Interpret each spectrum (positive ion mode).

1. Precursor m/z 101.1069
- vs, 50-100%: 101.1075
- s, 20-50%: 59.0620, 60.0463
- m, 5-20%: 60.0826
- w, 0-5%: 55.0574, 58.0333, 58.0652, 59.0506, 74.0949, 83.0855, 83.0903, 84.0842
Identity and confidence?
Best ion formula, uncertain: C5H13N2+. This spectrum alone may not be enough to confirm it. RT = 12.3 min

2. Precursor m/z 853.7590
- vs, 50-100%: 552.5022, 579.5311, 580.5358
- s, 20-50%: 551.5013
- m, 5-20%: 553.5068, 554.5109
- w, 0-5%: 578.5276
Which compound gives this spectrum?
Ion formula C54H102NaO5+; adduct and structure open. Another ion of the same compound would help confirm this. RT = 10.8 min

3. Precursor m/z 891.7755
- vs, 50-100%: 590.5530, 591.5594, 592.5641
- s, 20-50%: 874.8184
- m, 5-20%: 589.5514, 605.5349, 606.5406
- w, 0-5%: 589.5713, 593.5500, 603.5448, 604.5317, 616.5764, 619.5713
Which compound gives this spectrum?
Ion formula C57H104NaO5+; adduct and structure open. Another ion of the same compound would help confirm this. RT = 10.9 min

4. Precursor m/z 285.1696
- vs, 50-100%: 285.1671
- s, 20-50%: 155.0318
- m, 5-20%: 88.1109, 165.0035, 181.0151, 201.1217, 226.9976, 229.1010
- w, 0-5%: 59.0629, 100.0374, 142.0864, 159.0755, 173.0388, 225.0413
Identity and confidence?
By mass alone: 88.1109 C5H14N+. Formula: undetermined. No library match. RT = 10.0 min

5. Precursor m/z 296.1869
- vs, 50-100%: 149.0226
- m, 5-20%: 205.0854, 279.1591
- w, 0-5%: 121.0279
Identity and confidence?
[M+NH4]+ of C16H22O4; probably Dibutyl phthalate, CCCCOC(=O)c1ccccc1C(=O)OCCCC or a near isomer. Class: Benzene and substituted derivatives. (p = 0.90). RT = 11.2 min.
Structure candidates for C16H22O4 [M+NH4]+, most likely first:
  Dibutyl phthalate, CCCCOC(=O)c1ccccc1C(=O)OCCCC 0.45
  Diisobutyl phthalate, CC(C)COC(=O)c1ccccc1C(=O)OCC(C)C 0.03
  not listed 0.52
Peak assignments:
  m/z 149.0226 C8H5O3+ loss of C8H21NO
  m/z 279.1591 C16H23O4+ loss of NH3

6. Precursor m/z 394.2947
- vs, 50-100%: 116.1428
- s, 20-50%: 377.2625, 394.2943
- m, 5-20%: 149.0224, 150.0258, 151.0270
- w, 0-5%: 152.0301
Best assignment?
Formula candidates: C23H40NO4+ (score 0.62, explains 55%). If C23H40NO4+: peaks explained: 149.0224 C8H5O3+, 116.1428 C7H18N+. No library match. RT = 11.8 min

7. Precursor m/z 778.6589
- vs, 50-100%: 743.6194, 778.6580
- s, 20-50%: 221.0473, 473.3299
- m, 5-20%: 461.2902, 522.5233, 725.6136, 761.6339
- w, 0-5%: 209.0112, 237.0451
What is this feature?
Neutral losses: NH3 to 761.6339, H2O + NH3 to 743.6194. Formula: undetermined. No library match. RT = 9.9 min

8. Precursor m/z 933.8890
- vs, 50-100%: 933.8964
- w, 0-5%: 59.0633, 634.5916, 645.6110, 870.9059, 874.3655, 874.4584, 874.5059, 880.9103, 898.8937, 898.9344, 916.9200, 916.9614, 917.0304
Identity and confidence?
Best ion formula, uncertain: C59H117N2O5+. Another ion of the same compound would help confirm this. RT = 11.4 min

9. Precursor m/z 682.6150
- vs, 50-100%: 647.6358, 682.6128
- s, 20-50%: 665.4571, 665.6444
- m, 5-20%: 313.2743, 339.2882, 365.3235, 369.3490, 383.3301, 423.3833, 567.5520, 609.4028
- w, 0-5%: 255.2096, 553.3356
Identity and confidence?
Best ion formula, uncertain: C45H80NO3+. This scan alone may not settle the call. RT = 9.6 min

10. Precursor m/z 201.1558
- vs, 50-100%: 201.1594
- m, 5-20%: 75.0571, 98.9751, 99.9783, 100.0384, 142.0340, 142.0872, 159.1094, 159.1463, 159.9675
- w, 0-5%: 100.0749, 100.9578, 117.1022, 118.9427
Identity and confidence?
Neutral losses: C3H6 to 159.1094. Formula: undetermined. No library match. RT = 12.3 min

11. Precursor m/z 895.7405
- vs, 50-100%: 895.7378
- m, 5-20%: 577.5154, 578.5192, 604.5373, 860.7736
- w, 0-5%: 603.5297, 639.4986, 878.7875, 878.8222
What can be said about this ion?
Best ion formula, uncertain: C55H100NaO7+. RT = 9.6 min.
Peak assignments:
  m/z 639.4986 C39H68NaO5+
  m/z 895.7378 C55H100NaO7+ (precursor)

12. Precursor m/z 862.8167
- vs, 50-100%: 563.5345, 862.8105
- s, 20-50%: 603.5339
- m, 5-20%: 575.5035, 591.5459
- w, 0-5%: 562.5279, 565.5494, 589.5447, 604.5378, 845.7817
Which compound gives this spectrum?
Formula: undetermined. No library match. RT = 10.4 min

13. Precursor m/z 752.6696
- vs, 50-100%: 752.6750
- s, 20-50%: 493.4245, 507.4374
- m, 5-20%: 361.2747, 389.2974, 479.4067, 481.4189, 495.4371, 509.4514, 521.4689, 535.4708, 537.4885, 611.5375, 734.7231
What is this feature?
Best ion formula, uncertain: C46H90NO6+. RT = 9.6 min.
Peak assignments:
  m/z 361.2747 C23H37O3+
  m/z 479.4067 C30H55O4+
  m/z 493.4245 C31H57O4+
  m/z 495.4371 C31H59O4+
  m/z 507.4374 C32H59O4+
  m/z 535.4708 C34H63O4+
  m/z 537.4885 C34H65O4+
  m/z 752.6750 C46H90NO6+ (precursor)

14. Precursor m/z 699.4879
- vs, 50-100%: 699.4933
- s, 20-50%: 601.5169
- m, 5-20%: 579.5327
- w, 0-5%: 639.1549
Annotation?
C37H73NaO8P+; most likely C37H73O8P as [M+Na]+. No structure assigned. Class: Glycerophospholipids. (p = 0.80). RT = 11.4 min.
Peak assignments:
  m/z 579.5327 C35H72NaO4+ loss of C2HO4P
  m/z 601.5169 C37H70NaO4+ loss of H3PO4
  m/z 699.4933 C37H73NaO8P+ (precursor)

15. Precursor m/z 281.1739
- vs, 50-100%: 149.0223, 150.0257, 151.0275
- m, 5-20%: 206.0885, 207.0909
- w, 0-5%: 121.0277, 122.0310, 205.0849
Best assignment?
Best ion formula, uncertain: C16H25O4+. This spectrum alone may not be enough to confirm it. Much of the strong signal is not assigned to this ion. RT = 11.5 min

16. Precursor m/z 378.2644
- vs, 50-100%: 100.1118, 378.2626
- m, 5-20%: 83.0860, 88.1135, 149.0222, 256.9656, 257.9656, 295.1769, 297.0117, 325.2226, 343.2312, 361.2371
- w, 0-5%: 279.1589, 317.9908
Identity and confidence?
Best ion formula, uncertain: C22H36NO4+. (p = 0.68). RT = 12.2 min.
Peak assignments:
  m/z 83.0860 C6H11+
  m/z 100.1118 C6H14N+
  m/z 149.0222 C8H5O3+
  m/z 279.1589 C16H23O4+ loss of C6H13N
  m/z 295.1769 C16H25NO4+•
  m/z 325.2226 C18H31NO4+•
  m/z 361.2371 C22H33O4+ loss of NH3
  m/z 378.2626 C22H36NO4+ (precursor)

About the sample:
Run type: pooled QC
Method: QTOF positive mode
Project: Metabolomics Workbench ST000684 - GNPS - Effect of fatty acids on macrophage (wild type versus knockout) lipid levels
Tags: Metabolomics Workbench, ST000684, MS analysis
